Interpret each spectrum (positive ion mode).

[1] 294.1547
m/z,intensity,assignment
87.044,100,C4H7O2+
105.055,39,C4H9O3+
173.081,38,C8H13O4+
155.070,35,C8H11O3+
191.092,26,C8H15O5+
276.232,15,
259.117,6,C12H19O6+ (H2O + NH3 lost)
276.124,3,
277.129,3,
138.128,2,
276.164,2,
-> Tentatively 3R-[3R-(3R-Hydroxybutyryloxy)-butyryloxy)buteric acid, CC(O)CC(=O)OC(C)CC(=O)OC(C)CC(=O)O (C12H20O7, [M+NH4]+). Class: Carboxylic acids and derivatives. (p = 0.70). Elutes at 299 s.
Chance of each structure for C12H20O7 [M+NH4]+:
  3R-[3R-(3R-Hydroxybutyryloxy)-butyryloxy)buteric acid, CC(O)CC(=O)OC(C)CC(=O)OC(C)CC(=O)O: 70%
  something else: 30%

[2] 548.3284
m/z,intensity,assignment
117.055,100,C5H9O3+
89.060,89,C4H9O2+ (*CCOCCO)
133.086,54,
177.113,17,C8H17O4+ (*CCOCCOCCOCCO)
87.044,11,C4H7O2+
161.081,10,C7H13O4+
447.346,3,
221.139,3,
131.071,3,
109.065,3,
95.049,2,
249.134,2,
175.097,2,
-> [M+NH4]+ of C23H46O13, probably COC(=O)COCCOCCOCCOCCOCCOCCOCCOCCOCCOCCO. Class: Carboxylic acids and derivatives. (p = 0.73). Elutes at 298 s.
Chance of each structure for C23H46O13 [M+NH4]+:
  COC(=O)COCCOCCOCCOCCOCCOCCOCCOCCOCCOCCO: 73%
  O=C(O)CCOCCOCCOCCOCCOCCOCCOCCOCCOCCOCCO: 4%
  something else: 23%

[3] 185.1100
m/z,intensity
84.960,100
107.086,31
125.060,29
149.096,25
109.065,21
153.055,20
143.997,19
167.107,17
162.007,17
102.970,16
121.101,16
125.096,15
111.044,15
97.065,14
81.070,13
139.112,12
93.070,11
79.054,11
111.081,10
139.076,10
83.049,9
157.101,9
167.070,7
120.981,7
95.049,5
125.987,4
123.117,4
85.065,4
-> By mass alone: 121.101 C9H13+, 107.086 C8H11+, 93.070 C7H9+, 81.070 C6H9+, 79.054 C6H7+. No formula scored well. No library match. Elutes at 294 s.

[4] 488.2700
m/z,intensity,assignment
99.044,100,C5H7O2+
89.060,71,C4H9O2+
133.086,63,
117.055,27,C5H9O3+
143.107,23,C8H15O2+
99.081,18,C6H11O+
87.044,16,C4H7O2+
443.285,14,
81.070,12,C6H9+
447.350,9,
177.113,9,C8H17O4+
435.172,8,
375.147,8,
145.050,8,C6H9O4+
231.160,8,C12H23O4+
293.196,8,C14H29O6+
453.176,8,
151.097,8,C6H15O4+
407.172,8,
407.132,7,
303.180,7,
161.081,7,C7H13O4+
241.122,7,C16H17O2+
453.271,6,
329.139,6,
488.272,6,C20H42NO12+ precursor
361.129,6,
189.091,6,C12H13O2+
-> C20H42NO12+; most likely C20H38O12 as [M+NH4]+. No structure assigned. (p = 0.79). Elutes at 297 s.
Chance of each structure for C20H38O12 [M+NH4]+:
  O=C(O)CCOCCOCCOCCOCCOCCOCCOCCOCCC(=O)O: 13%
  O=C(CCC(=O)OCCOCCOCCOCCO)OCCOCCOCCOCCO: 3%
  something else: 84%

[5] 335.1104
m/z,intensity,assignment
335.111,100,C15H20NaO7+ precursor
117.055,10,C5H9O3+
317.140,6,
229.123,5,
289.145,4,
271.134,4,
243.138,4,
157.102,4,C12H13+
303.133,3,
173.096,3,C12H13O+
107.086,3,C8H11+
299.129,3,
215.107,3,C14H15O2+
145.102,3,C11H13+
105.070,3,C8H9+
159.117,3,C12H15+
303.171,3,
299.166,3,
171.117,3,C13H15+
211.113,3,
201.128,3,
317.180,3,
119.086,3,C9H11+
169.101,3,C13H13+
277.069,2,C12H14NaO6+ (C3H6O lost)
271.169,2,
121.101,2,C9H13+
93.070,2,C7H9+
-> C15H20NaO7+; most likely C15H20O7 as [M+Na]+. No structure assigned. (p = 0.75). Elutes at 306 s.

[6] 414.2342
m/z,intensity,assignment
117.055,100,C5H9O3+
127.075,50,C7H11O2+
223.118,17,C9H19O6+
157.086,10,C8H13O3+
379.138,9,
333.133,6,
291.145,6,
361.165,6,
351.143,6,
87.044,6,C4H7O2+
379.187,5,
397.149,5,
161.081,5,C7H13O4+
179.092,5,C7H15O5+
361.127,5,
89.060,5,C4H9O2+
287.127,4,
315.122,4,
219.122,3,
315.158,3,
99.044,3,
231.123,3,
273.112,3,
319.117,3,
333.170,3,
343.154,3,
305.138,3,
301.106,3,
-> Ion formula probably C17H36NO10+. (p = 0.56). Elutes at 304 s.

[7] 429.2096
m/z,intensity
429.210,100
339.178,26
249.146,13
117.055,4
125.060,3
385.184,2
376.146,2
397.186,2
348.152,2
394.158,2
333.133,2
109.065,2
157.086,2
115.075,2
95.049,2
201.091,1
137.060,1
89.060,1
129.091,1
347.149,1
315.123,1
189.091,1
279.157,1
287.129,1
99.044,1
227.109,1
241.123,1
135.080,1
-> Losses from the precursor: C6H12O6 to 249.146. By mass alone: 157.086 C8H13O3+, 129.091 C7H13O2+, 125.060 C7H9O2+, 117.055 C5H9O3+, 115.075 C6H11O2+, 109.065 C7H9O+, 99.044 C5H7O2+, 95.049 C6H7O+, 89.060 C4H9O2+. Ranked ion formulas (unconfirmed): C19H34NaO9+ 0.12. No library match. Elutes at 303 s.

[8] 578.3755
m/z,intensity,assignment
103.075,100,C5H11O2+ (*CCOCCOC)
89.060,94,C4H9O2+
133.086,63,
147.102,38,C7H15O3+ (*CCOCCOCCOC)
177.112,18,C8H17O4+
87.044,12,C4H7O2+
561.349,6,C25H53O13+ (NH3 lost)
117.091,5,C6H13O2+
131.070,4,
578.372,3,C25H56NO13+ precursor
221.139,3,
175.097,2,
447.347,2,
-> [M+NH4]+ of C25H52O13, probably COCCOCCOCCOCCOCCOCCOCCOCCOCCOCCOCCOCCO. Class: Organooxygen compounds. (p = 0.70). Elutes at 298 s.
Chance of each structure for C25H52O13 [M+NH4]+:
  COCCOCCOCCOCCOCCOCCOCCOCCOCCOCCOCCOCCO: 70%
  something else: 30%

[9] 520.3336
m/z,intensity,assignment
87.044,100,C4H7O2+
89.060,32,C4H9O2+
133.086,25,
502.266,18,
113.060,17,C6H9O2+
187.060,17,C8H11O5+
131.070,15,C6H11O3+
96.081,14,
95.049,14,C6H7O+
97.065,12,C6H9O+
114.091,9,
447.350,8,
175.097,8,C8H15O4+
157.087,7,C8H13O3+
111.044,6,C6H7O2+
328.139,6,
177.113,5,C8H17O4+
153.055,5,C8H9O3+
95.086,4,C7H11+
137.060,4,C8H9O2+
484.255,4,
117.091,4,C6H13O2+
311.150,4,
123.080,4,C8H11O+
139.076,4,C8H11O2+
184.097,4,
99.044,4,
83.050,4,
-> [M+NH4]+ of C22H46O12; probably undecaethylene glycol, OCCOCCOCCOCCOCCOCCOCCOCCOCCOCCOCCO or a near isomer. (p = 0.80). Elutes at 296 s.
Chance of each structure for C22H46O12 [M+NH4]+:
  undecaethylene glycol, OCCOCCOCCOCCOCCOCCOCCOCCOCCOCCOCCO: 18%
  something else: 82%

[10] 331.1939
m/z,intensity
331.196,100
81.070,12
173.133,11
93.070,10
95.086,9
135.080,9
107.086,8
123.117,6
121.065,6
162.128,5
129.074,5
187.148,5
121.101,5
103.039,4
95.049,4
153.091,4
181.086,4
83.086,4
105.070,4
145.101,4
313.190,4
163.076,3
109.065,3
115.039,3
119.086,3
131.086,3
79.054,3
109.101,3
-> By mass alone: 173.133 C13H17+, 162.128 C11H16N+, 153.091 C9H13O2+, 131.086 C10H11+, 123.117 C9H15+, 121.101 C9H13+, 121.065 C8H9O+, 119.086 C9H11+, 115.039 C5H7O3+, 109.101 C8H13+, 109.065 C7H9O+, 107.086 C8H11+, 105.070 C8H9+, 103.039 C4H7O3+, 95.086 C7H11+, 95.049 C6H7O+, 93.070 C7H9+, 83.086 C6H11+, 81.070 C6H9+, 79.054 C6H7+. Ranked ion formulas (unconfirmed): C17H31O4S+ 0.48. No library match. Elutes at 297 s.

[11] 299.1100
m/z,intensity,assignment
299.109,100,C12H20NaO7+ precursor
213.074,30,C8H14NaO5+ (C4H6O2 lost)
195.063,21,C8H12NaO4+
114.091,17,
235.133,14,
151.075,12,C9H11O2+
161.097,11,C11H13O+
107.085,11,C8H11+
175.112,11,
203.107,10,
221.117,10,
179.070,9,C10H11O3+
193.086,9,C11H13O3+
189.091,9,
147.117,9,C11H15+
119.085,8,C9H11+
157.101,8,C12H13+
123.080,8,C8H11O+
105.070,8,C8H9+
93.070,8,C7H9+
133.101,8,
109.065,7,C7H9O+
249.112,7,
175.075,7,C11H11O2+
85.065,7,C5H9O+
81.070,7,C6H9+
263.127,7,
281.138,7,
-> C12H20NaO7+; most likely C12H20O7 as [M+Na]+. No structure assigned. A better scan would help confirm this. (p = 0.92). Elutes at 300 s.
Chance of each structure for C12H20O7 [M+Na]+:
  3R-[3R-(3R-Hydroxybutyryloxy)-butyryloxy)buteric acid, CC(O)CC(=O)OC(C)CC(=O)OC(C)CC(=O)O: 20%
  something else: 80%

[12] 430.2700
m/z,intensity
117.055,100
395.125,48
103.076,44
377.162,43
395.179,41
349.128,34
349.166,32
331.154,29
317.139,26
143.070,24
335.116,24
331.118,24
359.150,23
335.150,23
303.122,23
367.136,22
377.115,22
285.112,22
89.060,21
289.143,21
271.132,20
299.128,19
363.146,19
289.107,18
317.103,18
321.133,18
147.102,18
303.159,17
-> By mass alone: 147.102 C7H15O3+, 143.070 C7H11O3+, 117.055 C5H9O3+, 103.076 C5H11O2+, 89.060 C4H9O2+. No formula scored well. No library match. Elutes at 306 s.

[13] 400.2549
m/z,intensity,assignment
117.055,100,C5H9O3+
99.081,21,C6H11O+
383.229,15,C17H35O9+ (NH3 lost)
89.060,12,C4H9O2+
133.086,11,
161.081,10,C7H13O4+
101.060,9,C5H9O2+
267.144,8,C11H23O7+
365.161,7,
333.191,7,C16H29O7+ (CH9NO2 lost)
347.150,6,
400.258,6,C17H38NO9+ precursor
319.155,5,
365.123,4,
81.070,4,C6H9+
87.044,4,
337.129,4,
319.118,3,
383.172,3,
301.144,3,
113.060,3,
305.139,3,
329.139,2,
347.112,2,
273.149,2,
337.166,2,
103.039,2,
383.133,2,
-> Ion formula probably C17H38NO9+. (p = 0.53). Elutes at 298 s.

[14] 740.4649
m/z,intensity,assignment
89.060,100,C4H9O2+ (*CCOCCO)
133.086,62,
87.044,18,C4H7O2+
177.112,15,C8H17O4+ (*CCOCCOCCOCCO)
131.071,5,C6H11O3+
175.097,4,
447.347,3,
221.139,2,
117.091,2,
-> [M+NH4]+ of C32H66O17, probably HO-PEG16-OH, OCCOCCOCCOCCOCCOCCOCCOCCOCCOCCOCCOCCOCCOCCOCCOCCO. Class: Organooxygen compounds. (p = 0.84). Elutes at 300 s.
Chance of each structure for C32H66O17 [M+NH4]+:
  HO-PEG16-OH, OCCOCCOCCOCCOCCOCCOCCOCCOCCOCCOCCOCCOCCOCCOCCOCCO: 84%
  something else: 16%

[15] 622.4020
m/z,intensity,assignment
103.075,100,C5H11O2+
89.060,95,C4H9O2+
133.086,63,
147.102,36,C7H15O3+
177.112,17,C8H17O4+
87.044,14,C4H7O2+
117.091,6,C6H13O2+
131.071,4,C6H11O3+
605.375,4,C27H57O14+ (NH3 lost)
447.348,3,
622.403,3,C27H60NO14+ precursor
221.139,3,
175.097,2,
-> Tentatively COCCOCCOCCOCCOCCOCCOCCOCCOCCOCCOCCOCCOCCO (C27H56O14, [M+NH4]+). Class: Organooxygen compounds. (p = 0.65). Elutes at 306 s.
Chance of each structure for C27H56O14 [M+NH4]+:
  COCCOCCOCCOCCOCCOCCOCCOCCOCCOCCOCCOCCOCCO: 65%
  something else: 35%

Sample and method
Source given for the study: environmental samples
Mass spectrometer: Q Exactive
Preparation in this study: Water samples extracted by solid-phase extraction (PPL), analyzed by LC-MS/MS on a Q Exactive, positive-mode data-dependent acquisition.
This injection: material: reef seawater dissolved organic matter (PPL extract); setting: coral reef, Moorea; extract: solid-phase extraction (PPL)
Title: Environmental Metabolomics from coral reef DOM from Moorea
